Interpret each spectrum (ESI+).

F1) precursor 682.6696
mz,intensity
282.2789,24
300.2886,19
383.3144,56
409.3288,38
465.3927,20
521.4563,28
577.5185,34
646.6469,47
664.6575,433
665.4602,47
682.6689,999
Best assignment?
Tentatively the lipid Cer 43:0;O3 (C43H87NO4, [M+H]+). Eluted at 530 s.
Peak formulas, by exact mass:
  m/z 282.2789 C18H36NO+
  m/z 300.2886 C18H38NO2+
  m/z 646.6469 C43H84NO2+ (2 H2O lost)
  m/z 664.6575 C43H86NO3+ (H2O lost)
  m/z 682.6689 C43H88NO4+ (precursor)

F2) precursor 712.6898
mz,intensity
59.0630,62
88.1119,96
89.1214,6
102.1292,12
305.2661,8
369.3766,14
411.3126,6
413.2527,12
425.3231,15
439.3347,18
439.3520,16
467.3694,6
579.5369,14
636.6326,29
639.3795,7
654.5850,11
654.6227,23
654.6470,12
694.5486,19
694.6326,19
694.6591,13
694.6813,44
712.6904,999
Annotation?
Losses from the precursor: H2O to 694.6813. Low-mass fragments fit 88.1119 C5H14N+. No formula scored well. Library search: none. Eluted at 506 s.

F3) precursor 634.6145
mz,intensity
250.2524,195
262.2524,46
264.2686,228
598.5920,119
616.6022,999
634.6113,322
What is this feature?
C41H80NO3+; most likely C41H79NO3 as [M+H]+. No structure assigned. Eluted at 493 s.
Peak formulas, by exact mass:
  m/z 250.2524 C17H32N+
  m/z 262.2524 C18H32N+
  m/z 264.2686 C18H34N+
  m/z 598.5920 C41H76NO+ (2 H2O lost)
  m/z 616.6022 C41H78NO2+ (H2O lost)
  m/z 634.6113 C41H80NO3+ (precursor)

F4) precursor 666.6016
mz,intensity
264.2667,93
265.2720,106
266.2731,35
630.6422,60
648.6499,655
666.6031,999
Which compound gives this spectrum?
The ion is C41H80NO5+. Another ion of the same compound would help confirm this. Eluted at 544 s.

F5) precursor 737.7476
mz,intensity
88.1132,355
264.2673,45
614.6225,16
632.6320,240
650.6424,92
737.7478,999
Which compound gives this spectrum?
Low-mass fragments fit 88.1132 C5H14N+. Formula candidates: C47H97N2O3+, score 0.41. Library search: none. Eluted at 532 s.

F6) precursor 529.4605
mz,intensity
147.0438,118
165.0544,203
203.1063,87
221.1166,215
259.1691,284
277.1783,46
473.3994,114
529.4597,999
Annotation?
Tentatively CCCCCCCCCCCCCCCCCCOC(=O)C=Cc1cc(C(C)(C)C)c(O)c(C(C)(C)C)c1 or a related isomer (C35H60O3, [M+H]+). Eluted at 503 s.
Structure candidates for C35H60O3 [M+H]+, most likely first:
  CCCCCCCCCCCCCCCCCCOC(=O)C=Cc1cc(C(C)(C)C)c(O)c(C(C)(C)C)c1: 67%
  not listed: 33%
Peak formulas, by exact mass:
  m/z 147.0438 C9H7O2+
  m/z 165.0544 C9H9O3+
  m/z 203.1063 C13H15O2+
  m/z 221.1166 C13H17O3+
  m/z 259.1691 C17H23O2+
  m/z 277.1783 C17H25O3+
  m/z 473.3994 C31H53O3+ (C4H8 lost)
  m/z 529.4597 C35H61O3+ (precursor)

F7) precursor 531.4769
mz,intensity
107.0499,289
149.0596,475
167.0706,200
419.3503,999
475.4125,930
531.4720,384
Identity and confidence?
Likely Irganox 1076, CCCCCCCCCCCCCCCCCCOC(=O)CCc1cc(C(C)(C)C)c(O)c(C(C)(C)C)c1 or a close isomer (C35H62O3, [M+H]+). Class: Fatty Acyls. Eluted at 490 s.
Structure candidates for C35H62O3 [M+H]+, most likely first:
  Irganox 1076, CCCCCCCCCCCCCCCCCCOC(=O)CCc1cc(C(C)(C)C)c(O)c(C(C)(C)C)c1: 77%
  not listed: 23%
Peak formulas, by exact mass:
  m/z 107.0499 C7H7O+
  m/z 149.0596 C9H9O2+
  m/z 167.0706 C9H11O3+
  m/z 419.3503 C27H47O3+
  m/z 475.4125 C31H55O3+ (C4H8 lost)
  m/z 531.4720 C35H63O3+ (precursor)

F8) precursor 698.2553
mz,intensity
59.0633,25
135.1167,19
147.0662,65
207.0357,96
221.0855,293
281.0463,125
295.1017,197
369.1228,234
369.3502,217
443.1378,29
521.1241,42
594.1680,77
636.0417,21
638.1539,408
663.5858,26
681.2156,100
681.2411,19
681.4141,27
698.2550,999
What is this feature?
Reads as siloxane background ion. This scan alone may not settle the call. Eluted at 522 s.

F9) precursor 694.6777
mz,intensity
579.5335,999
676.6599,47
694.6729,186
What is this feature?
Reads as inorganic or metal-containing ion. Eluted at 516 s.

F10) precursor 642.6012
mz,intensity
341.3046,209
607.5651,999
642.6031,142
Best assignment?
Ion formula probably C39H80NO5+. Eluted at 530 s.
Peak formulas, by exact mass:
  m/z 341.3046 C21H41O3+
  m/z 607.5651 C39H75O4+ (H2O + NH3 lost)
  m/z 642.6031 C39H80NO5+ (precursor)

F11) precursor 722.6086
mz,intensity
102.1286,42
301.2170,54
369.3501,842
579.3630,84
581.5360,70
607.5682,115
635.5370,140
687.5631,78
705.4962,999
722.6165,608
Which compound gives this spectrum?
The ion is C47H80NO4+. Class: Steroids and steroid derivatives. Eluted at 524 s.
Peak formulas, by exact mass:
  m/z 301.2170 C20H29O2+
  m/z 369.3501 C27H45+
  m/z 607.5682 C39H75O4+
  m/z 635.5370 C43H71O3+ (C4H9NO lost)
  m/z 722.6165 C47H80NO4+ (precursor)

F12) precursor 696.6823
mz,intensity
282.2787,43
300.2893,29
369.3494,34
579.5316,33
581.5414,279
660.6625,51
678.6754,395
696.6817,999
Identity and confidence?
Tentatively the lipid Cer 44:0;O3 (C44H89NO4, [M+H]+). Eluted at 544 s.
Peak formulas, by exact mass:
  m/z 282.2787 C18H36NO+
  m/z 300.2893 C18H38NO2+
  m/z 660.6625 C44H86NO2+ (2 H2O lost)
  m/z 678.6754 C44H88NO3+ (H2O lost)
  m/z 696.6817 C44H90NO4+ (precursor)

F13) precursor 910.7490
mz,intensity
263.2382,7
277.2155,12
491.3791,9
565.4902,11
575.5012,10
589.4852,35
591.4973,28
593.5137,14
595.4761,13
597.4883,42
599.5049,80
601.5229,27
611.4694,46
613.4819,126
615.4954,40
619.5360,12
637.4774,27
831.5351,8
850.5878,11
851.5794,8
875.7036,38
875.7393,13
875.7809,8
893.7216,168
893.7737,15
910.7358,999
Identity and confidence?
C57H100NO7+; most likely C57H96O7 as [M+NH4]+. No structure assigned. Class: Glycerolipids. Eluted at 545 s.
Peak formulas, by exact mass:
  m/z 263.2382 C18H31O+
  m/z 277.2155 C18H29O2+
  m/z 575.5012 C37H67O4+
  m/z 589.4852 C37H65O5+
  m/z 591.4973 C37H67O5+
  m/z 593.5137 C37H69O5+
  m/z 595.4761 C39H63O4+
  m/z 597.4883 C39H65O4+
  m/z 599.5049 C39H67O4+
  m/z 611.4694 C39H63O5+
  m/z 613.4819 C39H65O5+
  m/z 615.4954 C39H67O5+
  m/z 893.7216 C57H97O7+ (NH3 lost)

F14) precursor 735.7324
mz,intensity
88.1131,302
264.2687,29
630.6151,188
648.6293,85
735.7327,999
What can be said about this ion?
Low-mass fragments fit 88.1131 C5H14N+. Formula candidates: C47H95N2O3+, score 0.17. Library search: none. Eluted at 506 s.

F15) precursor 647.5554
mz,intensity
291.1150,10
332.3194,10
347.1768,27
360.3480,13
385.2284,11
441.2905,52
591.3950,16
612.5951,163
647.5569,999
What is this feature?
The ion is C39H76NaO5+. Another ion of the same compound would help confirm this. Eluted at 531 s.

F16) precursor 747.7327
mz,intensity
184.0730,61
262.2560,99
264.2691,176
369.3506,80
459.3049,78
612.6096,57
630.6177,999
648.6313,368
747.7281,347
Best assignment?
Tentatively the lipid Cer 48:3;O2 (C48H91NO3, [M+NH4]+). Eluted at 509 s.
Peak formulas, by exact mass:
  m/z 264.2691 C18H34N+
  m/z 369.3506 C27H45+
  m/z 630.6177 C42H80NO2+
  m/z 648.6313 C42H82NO3+ (C6H13N lost)
  m/z 747.7281 C48H95N2O3+ (precursor)

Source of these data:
Source: Rattus norvegicus
Sex: Male
Treatment: untrained control
Material: plasma
Strain: low capacity runner (LCR)
Time: 126 week of age
Method: RP LC-QTOF
Project: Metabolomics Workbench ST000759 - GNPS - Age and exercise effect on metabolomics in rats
